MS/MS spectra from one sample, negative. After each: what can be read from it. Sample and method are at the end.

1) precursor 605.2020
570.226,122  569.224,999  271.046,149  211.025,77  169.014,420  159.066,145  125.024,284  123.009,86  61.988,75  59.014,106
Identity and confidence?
Small ions: 159.066 C7H11O4-, 125.024 C6H5O3-, 59.014 C2H3O2-. Collision energy 27.5.

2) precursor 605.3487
605.348,999[C37H49O7- precursor]  561.359,106[C36H49O5-]  161.025,308[C9H5O3-]  145.029,34[C9H5O2-]  137.024,26[C7H5O3-]  135.045,41[C8H7O2-]  134.038,36[C8H6O2-•]  133.030,136[C8H5O2-]  96.960,66  59.014,23[C2H3O2-]
What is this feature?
Tentative composition C37H49O7-. Estimated probability 0.88. Collision energy 27.5.

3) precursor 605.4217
605.422,999[C39H57O5- precursor]  369.208,8  179.035,13[C9H7O4-]  162.029,7  161.025,267[C9H5O3-]  137.025,22[C7H5O3-]  135.046,34[C8H7O2-]  134.037,18  133.030,86[C8H5O2-]  61.988,9
Annotation?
Tentatively CC1C2C3CCC4C5(C)CCC(OC(=O)C=Cc6ccc(O)c(O)c6)C(C)(C)C5CCC4(C)C3(C)CCC2(C)CCC1(C)O or a related isomer (C39H58O5, [M-H]-). Class: Prenol lipids. Estimated probability 0.52. Collision energy 27.5.

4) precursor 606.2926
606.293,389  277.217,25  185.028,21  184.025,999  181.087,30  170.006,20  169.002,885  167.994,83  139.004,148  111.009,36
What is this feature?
Ranked ion formulas (unconfirmed): C31H44NO11-, score 0.74. The first would be C31H45NO11 as [M-H]-. Collision energy 27.5.

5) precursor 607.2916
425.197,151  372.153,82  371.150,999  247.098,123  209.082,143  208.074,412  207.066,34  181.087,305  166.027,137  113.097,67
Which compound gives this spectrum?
Ranked ion formulas (unconfirmed): C35H43O9-, score 0.86. The first would be C35H44O9 as [M-H]-. Assuming C35H43O9-: fragments: 425.197 C25H29O6-, 371.150 C21H23O6-, 247.098 C14H15O4-, 209.082 C11H13O4-, 181.087 C10H13O3-, 113.097 C7H13O-. Collision energy 27.5.

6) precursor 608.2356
404.179,81  403.176,999[C22H27O7-]  388.153,68  373.128,70  191.072,51[C11H11O3-]  190.063,52  181.051,353[C9H9O4-]  166.027,278[C8H6O4-•]  151.004,91  61.988,65
What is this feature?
Tentative composition C29H38NO13-. Estimated probability 0.60. Collision energy 27.5.

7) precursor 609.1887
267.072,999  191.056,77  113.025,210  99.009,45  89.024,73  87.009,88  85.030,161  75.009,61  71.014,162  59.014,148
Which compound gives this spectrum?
Small ions: 113.025 C5H5O3-, 89.024 C3H5O3-, 87.009 C3H3O3-, 85.030 C4H5O2-, 75.009 C2H3O3-, 71.014 C3H3O2-, 59.014 C2H3O2-. Possible markers: 113.025 (hexuronic acid or hexose fragment). Ranked ion formulas (unconfirmed): C22H33N4O16-, score 0.40. Collision energy 27.5.

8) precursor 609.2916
609.293,211[C31H45O12- precursor]  263.129,108[C15H19O4-]  210.085,46  209.082,999[C11H13O4-]  165.092,197[C10H13O2-]  139.040,61[C7H7O3-]  111.045,28  96.960,70  95.050,26  61.988,27
Best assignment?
Tentative composition C31H45O12-. Estimated probability 0.82. Collision energy 27.5.

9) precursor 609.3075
374.168,93  373.201,53  373.165,999[C21H25O6-]  359.186,62[C21H27O5-]  224.069,151[C11H12O5-•]  203.108,72[C13H15O2-]  181.087,413[C10H13O3-]  169.051,264[C8H9O4-]  113.097,63[C7H13O-]  111.045,140[C6H7O2-]
What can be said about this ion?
Tentative composition C35H45O9-. Estimated probability 0.60. Collision energy 27.5.

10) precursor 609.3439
609.343,999[C36H49O8- precursor]  473.332,25  209.083,27  179.035,21  162.028,26  161.025,743[C9H5O3-]  137.025,23  135.046,81[C8H7O2-]  133.030,233[C8H5O2-]  96.960,55
Identity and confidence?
Tentative composition C36H49O8-. Estimated probability 0.64. Collision energy 27.5.

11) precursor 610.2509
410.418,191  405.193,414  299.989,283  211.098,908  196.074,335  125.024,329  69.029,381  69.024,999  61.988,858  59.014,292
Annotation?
Small ions: 125.024 C6H5O3-, 59.014 C2H3O2-. Collision energy 27.5.

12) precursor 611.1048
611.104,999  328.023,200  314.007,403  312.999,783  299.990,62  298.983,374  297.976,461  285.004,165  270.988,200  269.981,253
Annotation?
Likely formula C29H24O15 ([M-H]-, ion C29H23O15-). Class: Tannins. Estimated probability 0.74. Collision energy 27.5.

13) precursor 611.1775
367.104,229[C17H19O9-]  244.070,55  243.066,999[C14H11O4-]  205.051,117[C11H9O4-]  201.056,115[C12H9O3-]  190.027,91  159.045,116[C10H7O2-]  125.025,60[C6H5O3-]  121.030,142[C7H5O2-]  59.014,78[C2H3O2-]
What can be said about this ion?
Tentative composition C31H31O13-. Estimated probability 0.60. Collision energy 27.5.

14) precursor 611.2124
611.214,999[C32H35O12- precursor]  375.182,228[C21H27O6-]  223.061,262[C11H11O5-]  207.066,86[C11H11O4-]  183.066,201[C9H11O4-]  181.087,148[C10H13O3-]  179.071,61[C10H11O3-]  139.040,126[C7H7O3-]  111.045,286[C6H7O2-]  83.014,104[C4H3O2-]
What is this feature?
Tentatively Filixic acid ABA, CCCC(=O)c1c(O)c(CC2=C(O)C(C)(C)C(=O)C(C(C)=O)=C2O)c(O)c(CC2=C(O)C(C)(C)C(=O)C(C(C)=O)=C2O)c1O or a related isomer (C32H36O12, [M-H]-). Estimated probability 0.51. Collision energy 27.5.
Chance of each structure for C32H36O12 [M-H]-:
- 0.34 Filixic acid ABA, CCCC(=O)c1c(O)c(CC2=C(O)C(C)(C)C(=O)C(C(C)=O)=C2O)c(O)c(CC2=C(O)C(C)(C)C(=O)C(C(C)=O)=C2O)c1O
- 0.66 other

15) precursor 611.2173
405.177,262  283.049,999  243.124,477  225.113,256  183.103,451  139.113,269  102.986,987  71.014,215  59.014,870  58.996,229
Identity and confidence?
Small ions: 139.113 C9H15O-, 71.014 C3H3O2-, 59.014 C2H3O2-. Collision energy 27.5.

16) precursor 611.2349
475.109,37  371.150,98[C21H23O6-]  359.150,168[C20H23O6-]  344.126,45  341.103,31  329.104,27  300.998,23  125.025,44[C6H5O3-]  69.050,38  59.014,999[C2H3O2-]
What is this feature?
Tentatively COc1cc(C2Oc3c(OC)cc(CCCOC4OC(CO)C(O)C(O)C4O)cc3C2CO)cc(OC)c1O or a related isomer (C27H36O12, [M+CH3COO]-). Estimated probability 0.50. Collision energy 27.5.

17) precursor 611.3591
429.265,293[C26H37O5-]  375.218,998[C22H31O5-]  362.206,93  361.202,999[C21H29O5-]  261.113,151[C15H17O4-]  222.090,386[C12H14O4-•]  208.074,428[C11H12O4-•]  181.087,815[C10H13O3-]  166.027,390[C8H6O4-•]  113.097,148[C7H13O-]
Annotation?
Likely formula C36H52O8 ([M-H]-, ion C36H51O8-). Estimated probability 0.86. Collision energy 27.5.

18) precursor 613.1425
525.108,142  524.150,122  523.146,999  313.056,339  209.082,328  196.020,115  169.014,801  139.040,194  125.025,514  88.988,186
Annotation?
Small ions: 139.040 C7H7O3-, 125.025 C6H5O3-. Collision energy 27.5.

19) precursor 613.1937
613.195,999[C31H33O13- precursor]  459.130,294[C23H23O10-]  315.088,410[C17H15O6-]  271.098,193[C16H15O4-]  256.074,153[C15H12O4-•]  255.067,161[C15H11O4-]  243.124,149[C12H19O5-]  153.056,325[C8H9O3-]  123.045,143[C7H7O2-]  59.014,244[C2H3O2-]
What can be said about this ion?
Tentative composition C31H33O13-. Estimated probability 0.81. Collision energy 27.5.

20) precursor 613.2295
417.156,113[C22H25O8-]  195.066,628[C10H11O4-]  181.051,138[C9H9O4-]  180.043,117[C9H8O4-•]  166.027,110[C8H6O4-•]  165.056,999[C9H9O3-]  165.019,92[C8H5O4-]  150.032,903[C8H6O3-•]  149.024,226[C8H5O3-]  122.038,106[C7H6O2-•]
Annotation?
Tentatively buddlenol C, COc1cc(C(O)C(CO)Oc2c(OC)cc(C3OCC4C(c5cc(OC)c(O)c(OC)c5)OCC34)cc2OC)ccc1O or a related isomer (C32H38O12, [M-H]-). Class: Furanoid lignans. Estimated probability 0.52. Collision energy 27.5.
Chance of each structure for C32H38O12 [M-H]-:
- 0.38 buddlenol C, COc1cc(C(O)C(CO)Oc2c(OC)cc(C3OCC4C(c5cc(OC)c(O)c(OC)c5)OCC34)cc2OC)ccc1O
- 0.03 COc1cc(OC(CO)C(O)c2cc(OC)c(O)c(OC)c2)ccc1C1OCC2C(c3cc(OC)c(O)c(OC)c3)OCC12
- 0.59 other

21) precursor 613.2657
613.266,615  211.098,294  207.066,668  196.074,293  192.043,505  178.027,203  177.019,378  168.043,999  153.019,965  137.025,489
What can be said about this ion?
Ranked ion formulas (unconfirmed): C33H41O11-, score 0.88. The first would be C33H42O11 as [M-H]-. Assuming C33H41O11-: fragments: 211.098 C11H15O4-, 207.066 C11H11O4-, 177.019 C9H5O4-, 153.019 C7H5O4-, 137.025 C7H5O3-. Collision energy 27.5.

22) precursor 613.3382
431.243,73[C25H35O6-]  378.200,70  377.197,999[C21H29O6-]  224.069,140[C11H12O5-•]  209.082,76[C11H13O4-]  208.075,72  181.087,234[C10H13O3-]  169.051,157[C8H9O4-]  125.097,86[C8H13O-]  111.045,85[C6H7O2-]
Annotation?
Tentative composition C35H49O9-. Estimated probability 0.51. Collision energy 27.5.

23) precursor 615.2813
211.098,95[C11H15O4-]  209.082,726[C11H13O4-]  196.075,55  194.058,715[C10H10O4-•]  181.051,34  180.038,35  179.035,999[C9H7O4-]  151.040,191[C8H7O3-]  137.024,40[C7H5O3-]  123.045,90[C7H7O2-]
Identity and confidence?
Tentative composition C33H43O11-. Estimated probability 0.84. Collision energy 27.5.

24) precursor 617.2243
581.319,116  289.072,999[C15H13O6-]  245.082,161[C14H13O4-]  203.072,103[C12H11O3-]  165.020,80[C8H5O4-]  151.040,90[C8H7O3-]  137.025,229[C7H5O3-]  125.025,180[C6H5O3-]  123.045,129[C7H7O2-]  109.030,208[C6H5O2-]
Best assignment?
Tentative composition C31H37O13-. Estimated probability 0.78. Collision energy 27.5.

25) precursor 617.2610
569.241,60[C31H37O10-]  211.098,170[C11H15O4-]  196.074,107[C10H12O4-•]  195.066,779[C10H11O4-]  181.051,100[C9H9O4-]  180.043,67  165.056,999[C9H9O3-]  150.032,915[C8H6O3-•]  149.025,205[C8H5O3-]  122.038,145[C7H6O2-•]
Which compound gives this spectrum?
Likely formula C32H42O12 ([M-H]-, ion C32H41O12-). Estimated probability 0.78. Collision energy 27.5.

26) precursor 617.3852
617.385,999[C39H53O6- precursor]  573.396,53[C38H53O4-]  161.025,169[C9H5O3-]  145.030,322[C9H5O2-]  135.045,23[C8H7O2-]  134.038,21  133.030,72[C8H5O2-]  119.050,32[C8H7O-]  117.035,99[C8H5O-]  69.010,26
Best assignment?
Tentatively 3-O-E-p-coumaroyl alphitolic acid, C=C(C)C1CCC2(C(=O)O)CCC3(C)C(CCC4C5(C)CC(O)C(OC(=O)C=Cc6ccc(O)cc6)C(C)(C)C5CCC43C)C12 or a related isomer (C39H54O6, [M-H]-). Estimated probability 0.60. Collision energy 27.5.
Chance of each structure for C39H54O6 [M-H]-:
- 0.10 3-O-cis-Coumaroylmaslinic acid, CC1(C)CCC2(C(=O)O)CCC3(C)C(=CCC4C5(C)CC(O)C(OC(=O)C=Cc6ccc(O)cc6)C(C)(C)C5CCC43C)C2C1
- 0.05 CC1CCC2(C(=O)O)CCC3(C)C(=CCC4C5(C)CC(O)C(OC(=O)C=Cc6ccc(O)cc6)C(C)(C)C5CCC43C)C2C1C
- 0.05 3-O-E-p-coumaroyl alphitolic acid, C=C(C)C1CCC2(C(=O)O)CCC3(C)C(CCC4C5(C)CC(O)C(OC(=O)C=Cc6ccc(O)cc6)C(C)(C)C5CCC43C)C12
- 0.04 CC1CC(C(=O)O)C2CCC3(C)C(=CCC4C5(C)CC(O)C(OC(=O)C=Cc6ccc(O)cc6)C(C)(C)C5CCC43C)C2C1C
- 0.76 other

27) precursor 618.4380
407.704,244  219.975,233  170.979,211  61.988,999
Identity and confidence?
Tentative composition C36H60NO7-. Estimated probability 0.72. Collision energy 27.5.

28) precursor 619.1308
619.130,840[C28H27O16- precursor]  481.099,248[C21H21O13-]  467.120,515[C21H23O12-]  305.067,435[C15H13O7-]  261.077,215[C14H13O5-]  169.014,430[C7H5O5-]  167.035,711[C8H7O4-]  165.019,231[C8H5O4-]  137.025,303[C7H5O3-]  125.025,999[C6H5O3-]
Identity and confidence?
Likely formula C28H28O16 ([M-H]-, ion C28H27O16-). Estimated probability 0.99. Collision energy 27.5.
Chance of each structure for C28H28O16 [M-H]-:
- 0.13 O=C(OCC1OC(OC2Cc3c(O)cc(O)cc3OC2c2cc(O)c(O)c(O)c2)C(O)C(O)C1O)c1cc(O)c(O)c(O)c1
- 0.87 other

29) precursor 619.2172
584.245,168  583.239,999[C28H39O13-]  465.067,124  313.055,180  211.026,126[C9H7O6-]  169.014,620[C7H5O5-]  151.003,120  125.025,568[C6H5O3-]  123.009,153  96.960,137
Identity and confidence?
Tentative composition C28H40ClO13-. Estimated probability 0.58. Collision energy 27.5.

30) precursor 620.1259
558.135,101  557.130,999  313.057,146[C13H13O9-]  169.014,602[C7H5O5-]  153.020,54[C7H5O4-]  151.004,79  125.025,405[C6H5O3-]  123.009,81  107.014,84  61.988,74
Which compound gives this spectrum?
Likely formula C27H27NO16 ([M-H]-, ion C27H26NO16-). Estimated probability 0.77. Collision energy 27.5.

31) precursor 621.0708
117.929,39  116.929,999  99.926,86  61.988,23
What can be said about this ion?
Likely inorganic or metal-containing ion. Estimated probability 0.65. Collision energy 27.5.

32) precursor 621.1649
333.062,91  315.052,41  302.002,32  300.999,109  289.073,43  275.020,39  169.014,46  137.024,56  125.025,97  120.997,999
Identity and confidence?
Small ions: 125.025 C6H5O3-. Ranked ion formulas (unconfirmed): C29H33O13S-, score 0.46. Collision energy 27.5.

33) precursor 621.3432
621.347,999[C37H49O8- precursor]  577.353,133[C36H49O6-]  179.035,25[C9H7O4-]  162.839,44  161.025,452[C9H5O3-]  137.025,30[C7H5O3-]  135.045,52[C8H7O2-]  134.038,42  133.030,199[C8H5O2-]  61.988,31
Best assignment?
Likely formula C37H50O8 ([M-H]-, ion C37H49O8-). Estimated probability 0.84. Collision energy 27.5.

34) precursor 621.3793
621.380,999[C38H53O7- precursor]  371.135,29  209.082,221[C11H13O4-]  181.087,37[C10H13O3-]  165.092,28  145.030,704[C9H5O2-]  125.025,23  121.030,47[C7H5O2-]  119.050,55[C8H7O-]  117.035,219[C8H5O-]
Annotation?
Tentative composition C38H53O7-. Estimated probability 0.81. Collision energy 27.5.

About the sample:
Source given for the study: Callistemon rigidus
Mass spectrometer: Q Exactive
Project: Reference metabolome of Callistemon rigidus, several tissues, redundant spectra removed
